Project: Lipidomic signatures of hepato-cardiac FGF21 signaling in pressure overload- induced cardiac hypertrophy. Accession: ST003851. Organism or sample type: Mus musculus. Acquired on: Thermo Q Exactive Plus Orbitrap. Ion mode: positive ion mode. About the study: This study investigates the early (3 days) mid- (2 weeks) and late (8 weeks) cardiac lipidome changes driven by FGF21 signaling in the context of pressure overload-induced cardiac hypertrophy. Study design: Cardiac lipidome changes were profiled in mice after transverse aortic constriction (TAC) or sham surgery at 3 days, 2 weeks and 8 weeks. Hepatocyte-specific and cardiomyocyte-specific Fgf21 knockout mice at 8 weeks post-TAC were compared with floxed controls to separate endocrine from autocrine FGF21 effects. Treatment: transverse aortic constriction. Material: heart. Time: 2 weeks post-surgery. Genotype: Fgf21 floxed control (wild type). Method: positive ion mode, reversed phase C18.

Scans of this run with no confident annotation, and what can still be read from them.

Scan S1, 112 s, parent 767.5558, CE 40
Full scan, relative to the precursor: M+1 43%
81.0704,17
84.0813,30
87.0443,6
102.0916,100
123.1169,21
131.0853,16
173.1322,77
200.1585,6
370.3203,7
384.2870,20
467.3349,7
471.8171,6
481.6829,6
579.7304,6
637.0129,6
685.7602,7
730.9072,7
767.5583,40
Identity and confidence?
Small ions: 131.0853 C10H11+, 123.1169 C9H15+, 87.0443 C4H7O2+, 84.0813 C5H10N+, 81.0704 C6H9+. Formula: undetermined. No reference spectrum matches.

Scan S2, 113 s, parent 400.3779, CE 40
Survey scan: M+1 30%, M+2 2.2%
55.0550,3
57.0707,13 (C4H9+)
60.0817,4 (C3H10N+)
67.0550,2
69.0707,4
71.0862,6 (C5H11+)
73.0291,4
81.0705,4
83.0863,3
85.0289,30 (C4H5O2+)
85.1019,3
88.1128,3
95.0862,3
102.1280,2
294.9215,1
311.2936,100 (C20H39O2+ (C4H11NO lost))
341.2697,2
400.3809,61 (C24H50NO3+ precursor)
Best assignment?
Likely formula C24H50NO3 ([M]+, ion C24H50NO3+).
Chance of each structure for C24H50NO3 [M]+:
2-hydroxyethyl-dimethyl-(2-octadecanoyloxyethyl)azanium, CCCCCCCCCCCCCCCCCC(=O)OCC[N+](C)(C)CCO 0.49
not listed 0.51

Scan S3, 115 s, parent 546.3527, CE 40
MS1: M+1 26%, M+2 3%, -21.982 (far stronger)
57.0707,6 (C4H9+)
60.0816,6 (C3H10N+)
71.0735,4
83.0865,2
85.1017,3
86.0970,19 (C5H12N+)
88.1125,6 (C5H14N+)
104.1073,100 (C5H14NO+)
133.0862,3
146.9814,11 (C2H5NaO4P+)
258.0523,3
290.0064,3
341.3048,6 (C21H41O3+)
350.4027,3
350.9437,2
487.2779,44 (C23H45NaO7P+ (C3H9N lost))
546.3514,23 (C26H54NNaO7P+ precursor)
Which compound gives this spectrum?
Likely formula C26H54NO7P ([M+Na]+, ion C26H54NNaO7P+).

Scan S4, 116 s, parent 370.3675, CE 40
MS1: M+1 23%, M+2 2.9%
57.0707,12 (C4H9+)
60.0813,4
69.0704,3
71.0861,6 (C5H11+)
73.0289,4
81.0705,4
83.0859,3
85.1015,3
88.1125,6 (C5H14N+)
95.0857,5 (C7H11+)
97.1009,2
100.1124,2
102.1282,2
121.9466,2
311.2936,100 (C20H39O2+ (C3H9N lost))
339.1575,3
370.3674,61 (C23H48NO2+ precursor)
Identity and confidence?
Likely Choline stearate, CCCCCCCCCCCCCCCCCC(=O)OCC[N+](C)(C)C or a close isomer (C23H48NO2, [M]+). Likely class: Organonitrogen compounds.
Chance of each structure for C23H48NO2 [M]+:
Choline stearate, CCCCCCCCCCCCCCCCCC(=O)OCC[N+](C)(C)C 0.77
not listed 0.23

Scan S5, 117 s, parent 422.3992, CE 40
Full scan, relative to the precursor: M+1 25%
55.0550,3
57.0707,10 (C4H9+)
60.0816,2
67.0549,3
69.0705,3
71.0861,5 (C5H11+)
72.0451,12 (C3H6NO+)
81.0703,6 (C6H9+)
83.0861,2
85.1014,4
95.0859,5 (C7H11+)
97.1014,2
109.1009,2
110.0965,5 (C7H12N+)
128.1069,56 (C7H14NO+)
283.2623,50 (C18H35O2+)
366.3357,100 (C23H44NO2+ (C4H8 lost))
422.3986,24 (C27H52NO2+ precursor)
What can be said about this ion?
Ion formula probably C27H52NO2+.

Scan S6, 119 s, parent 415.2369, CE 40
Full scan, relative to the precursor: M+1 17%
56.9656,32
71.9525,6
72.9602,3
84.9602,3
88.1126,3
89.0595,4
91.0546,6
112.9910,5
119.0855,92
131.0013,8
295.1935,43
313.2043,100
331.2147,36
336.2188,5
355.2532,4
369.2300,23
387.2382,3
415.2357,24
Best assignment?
Small ions: 119.0855 C9H11+, 91.0546 C7H7+. Formula: undetermined. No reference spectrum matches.

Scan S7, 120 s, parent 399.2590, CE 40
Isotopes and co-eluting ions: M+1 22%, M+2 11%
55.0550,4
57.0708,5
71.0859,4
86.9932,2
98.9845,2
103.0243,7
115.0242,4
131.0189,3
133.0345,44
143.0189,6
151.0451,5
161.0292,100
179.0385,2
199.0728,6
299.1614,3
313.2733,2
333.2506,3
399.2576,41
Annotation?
Ion formula probably C19H35N4O5+. This spectrum alone may not be enough to confirm it.

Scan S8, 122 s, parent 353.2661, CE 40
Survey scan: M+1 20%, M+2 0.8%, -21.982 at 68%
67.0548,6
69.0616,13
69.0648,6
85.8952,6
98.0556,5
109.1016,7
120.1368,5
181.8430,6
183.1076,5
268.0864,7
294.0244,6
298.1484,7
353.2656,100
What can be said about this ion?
Ion formula probably C19H38NaO4+. This scan alone may not settle the call.

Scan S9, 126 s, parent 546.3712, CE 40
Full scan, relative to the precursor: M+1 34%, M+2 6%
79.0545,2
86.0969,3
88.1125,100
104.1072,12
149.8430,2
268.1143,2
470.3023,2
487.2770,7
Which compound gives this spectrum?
Small ions: 104.1072 C5H14NO+, 88.1125 C5H14N+. Formula: undetermined. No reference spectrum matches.

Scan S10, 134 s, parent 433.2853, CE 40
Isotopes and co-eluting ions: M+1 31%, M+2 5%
173.0832,4 (C11H11NO+•)
187.0988,4 (C12H13NO+•)
188.0932,5
188.1072,29 (C12H14NO+)
202.1228,6 (C13H16NO+)
203.1173,15 (C12H15N2O+)
214.1219,5
216.1397,29 (C14H18NO+)
231.1486,17 (C14H19N2O+)
333.1588,6 (C21H21N2O2+)
346.1675,4
347.1765,4 (C22H23N2O2+ (C6H14 lost))
372.1935,4
375.2058,27 (C24H27N2O2+ (C4H10 lost))
377.2212,13 (C24H29N2O2+ (C4H8 lost))
416.2562,4
418.2567,11
433.2833,100 (C28H37N2O2+ precursor)
Best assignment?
Likely CCOc1ccc2c(c1)C(C)=CC(C)(C)N2c1cc(OCC)cc2c1NC(C)(C)C=C2C (C28H36N2O2, [M+H]+). Likely class: Quinolines and derivatives.
Chance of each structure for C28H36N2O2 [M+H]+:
CCOc1ccc2c(c1)C(C)=CC(C)(C)N2c1cc(OCC)cc2c1NC(C)(C)C=C2C 0.79
not listed 0.21

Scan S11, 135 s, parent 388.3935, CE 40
58.0660,29 (C3H8N+)
60.0812,4 (C3H10N+)
87.0447,8
88.1126,13 (C5H14N+)
89.0602,11
91.0546,75 (C7H7+)
119.0855,25 (C9H11+)
133.0857,6
266.0744,4
296.3297,17
371.2259,7
388.3929,100 (C27H50N+ precursor)
Best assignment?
Likely N-Benzyldimethylstearyl ammonium, CCCCCCCCCCCCCCCCCC[N+](C)(C)Cc1ccccc1 or a close isomer (C27H50N, [M]+). Likely class: Benzene and substituted derivatives. The spectrum may be mixed.
Chance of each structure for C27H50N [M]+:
N-Benzyldimethylstearyl ammonium, CCCCCCCCCCCCCCCCCC[N+](C)(C)Cc1ccccc1 0.80
hexadecyl-dimethyl-(1-phenylpropan-2-yl)azanium, CCCCCCCCCCCCCCCC[N+](C)(C)C(C)Cc1ccccc1 0.12
not listed 0.08

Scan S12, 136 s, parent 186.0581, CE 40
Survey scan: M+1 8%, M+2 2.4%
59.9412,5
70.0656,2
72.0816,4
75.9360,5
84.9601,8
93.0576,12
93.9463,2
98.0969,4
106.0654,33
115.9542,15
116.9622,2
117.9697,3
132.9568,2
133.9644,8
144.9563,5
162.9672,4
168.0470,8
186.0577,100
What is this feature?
Ion formula probably C8H12NO2S+. This spectrum alone may not be enough to confirm it.

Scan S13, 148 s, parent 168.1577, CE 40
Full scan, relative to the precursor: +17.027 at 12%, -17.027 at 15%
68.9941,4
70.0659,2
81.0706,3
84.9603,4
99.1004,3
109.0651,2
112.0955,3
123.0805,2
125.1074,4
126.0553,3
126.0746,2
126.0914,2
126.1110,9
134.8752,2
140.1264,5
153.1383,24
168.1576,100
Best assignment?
Composition C10H19N2+; not identified further. The selected precursor is its M+1 isotope peak.

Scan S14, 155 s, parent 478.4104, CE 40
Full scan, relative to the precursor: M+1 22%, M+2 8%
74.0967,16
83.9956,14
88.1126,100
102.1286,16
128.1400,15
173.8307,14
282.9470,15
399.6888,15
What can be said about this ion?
Small ions: 102.1286 C6H16N+, 88.1126 C5H14N+, 74.0967 C4H12N+. Ranked ion formulas (unconfirmed): C26H56NO6+ (48% of fragment height). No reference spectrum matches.

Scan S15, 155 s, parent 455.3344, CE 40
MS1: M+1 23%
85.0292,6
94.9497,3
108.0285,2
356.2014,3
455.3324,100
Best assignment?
Ion formula probably C24H48NaO6+. Another ion of the same compound would help confirm this.

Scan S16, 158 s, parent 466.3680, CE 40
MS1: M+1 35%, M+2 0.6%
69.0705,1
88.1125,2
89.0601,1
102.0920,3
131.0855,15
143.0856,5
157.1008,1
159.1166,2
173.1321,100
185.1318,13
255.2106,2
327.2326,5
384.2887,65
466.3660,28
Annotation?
Ranked ion formulas (unconfirmed): C31H48NO2+ (91% of fragment height). Under C31H48NO2+: fragments: 384.2887 C25H38NO2+, 327.2326 C22H31O2+, 173.1321 C13H17+, 143.0856 C11H11+, 131.0855 C10H11+. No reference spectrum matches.

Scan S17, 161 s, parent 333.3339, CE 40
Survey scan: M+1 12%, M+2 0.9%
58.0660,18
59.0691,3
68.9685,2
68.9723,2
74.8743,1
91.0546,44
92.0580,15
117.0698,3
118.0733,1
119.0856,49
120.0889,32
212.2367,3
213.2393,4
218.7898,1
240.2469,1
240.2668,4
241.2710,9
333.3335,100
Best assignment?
Ion formula probably C23H42N+. The selected precursor is its M+1 isotope peak.

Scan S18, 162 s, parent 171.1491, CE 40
55.0551,4 (C4H7+)
72.0450,6 (C3H6NO+ (C6H13N lost))
72.0814,8 (C4H10N+ (C5H9NO lost))
83.0860,2
89.0714,5 (C3H9N2O+ (C6H10 lost))
100.1123,100 (C6H14N+ (C3H5NO lost))
128.1432,5 (C8H18N+ (HNCO lost))
142.1463,1
171.1490,7 (C9H19N2O+ precursor)
Annotation?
Likely formula C9H18N2O ([M+H]+, ion C9H19N2O+). The spectrum may be mixed.
Chance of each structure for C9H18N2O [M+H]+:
2-amino-N-cyclohexylpropanamide, CC(N)C(=O)NC1CCCCC1 0.21
not listed 0.79

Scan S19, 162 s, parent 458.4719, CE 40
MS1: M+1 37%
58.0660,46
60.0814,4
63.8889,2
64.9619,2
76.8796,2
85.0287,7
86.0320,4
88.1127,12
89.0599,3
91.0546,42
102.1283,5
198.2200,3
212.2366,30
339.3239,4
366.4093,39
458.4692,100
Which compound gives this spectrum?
Ranked ion formulas (unconfirmed): C32H60N+ (69% of fragment height). Under C32H60N+: fragments: 366.4093 C25H52N+, 212.2366 C14H30N+, 102.1283 C6H16N+, 91.0546 C7H7+, 88.1127 C5H14N+, 60.0814 C3H10N+, 58.0660 C3H8N+. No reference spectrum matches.

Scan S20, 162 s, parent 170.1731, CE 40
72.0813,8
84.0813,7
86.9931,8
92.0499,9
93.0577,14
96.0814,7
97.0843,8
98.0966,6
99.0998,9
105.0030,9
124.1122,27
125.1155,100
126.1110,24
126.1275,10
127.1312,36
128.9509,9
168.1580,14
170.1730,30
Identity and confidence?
Composition C10H21N2+; not identified further. The selected precursor is its M+1 isotope peak.

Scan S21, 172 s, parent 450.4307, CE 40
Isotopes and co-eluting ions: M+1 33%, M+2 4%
55.0551,4 (C4H7+)
57.0708,12 (C4H9+)
60.0816,7 (C3H10N+)
67.0549,4 (C5H7+)
69.0704,3
71.0862,5 (C5H11+)
72.0450,11 (C3H6NO+)
81.0704,6 (C6H9+)
85.1014,4 (C6H13+)
88.1126,7 (C5H14N+)
95.0860,4 (C7H11+)
109.1015,2
110.0966,5 (C7H12N+)
128.1069,60 (C7H14NO+)
311.2931,49
311.3261,3
394.3668,100 (C25H48NO2+ (C4H8 lost))
450.4281,23 (C29H56NO2+ precursor)
Annotation?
Ion formula probably C29H56NO2+. Another ion of the same compound would help confirm this.

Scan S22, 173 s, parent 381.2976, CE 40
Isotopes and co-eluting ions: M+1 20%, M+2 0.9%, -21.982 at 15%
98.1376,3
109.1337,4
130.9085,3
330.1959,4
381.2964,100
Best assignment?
Composition C21H42NaO4+; not identified further. Another ion of the same compound would help confirm this.

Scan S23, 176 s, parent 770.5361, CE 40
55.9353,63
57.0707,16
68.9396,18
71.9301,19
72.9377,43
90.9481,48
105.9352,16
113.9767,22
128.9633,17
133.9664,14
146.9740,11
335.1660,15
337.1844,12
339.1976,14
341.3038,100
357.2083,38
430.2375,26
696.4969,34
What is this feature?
Small ions: 57.0707 C4H9+. Formula: undetermined. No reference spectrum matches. The spectrum may be mixed.

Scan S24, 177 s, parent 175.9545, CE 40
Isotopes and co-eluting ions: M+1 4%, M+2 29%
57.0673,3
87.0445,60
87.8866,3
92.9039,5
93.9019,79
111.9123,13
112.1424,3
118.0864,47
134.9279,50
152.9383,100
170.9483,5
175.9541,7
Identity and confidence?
Reads as inorganic or metal-containing ion.

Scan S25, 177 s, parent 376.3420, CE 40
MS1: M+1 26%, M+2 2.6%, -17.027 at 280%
57.0706,75 (C4H9+)
60.0816,30
69.0704,29 (C5H9+)
70.0621,15
71.0862,41 (C5H11+)
81.0704,45 (C6H9+)
85.1016,19 (C6H13+)
88.1128,19
95.0858,66 (C7H11+)
97.1017,25 (C7H13+)
109.1014,26 (C8H13+)
119.0850,19 (C9H11+)
123.1174,18 (C9H15+)
267.2686,23 (C18H35O+)
308.8685,17
341.3021,100
What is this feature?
Composition C21H46NO4+; not identified further. Likely class: Glycerolipids.
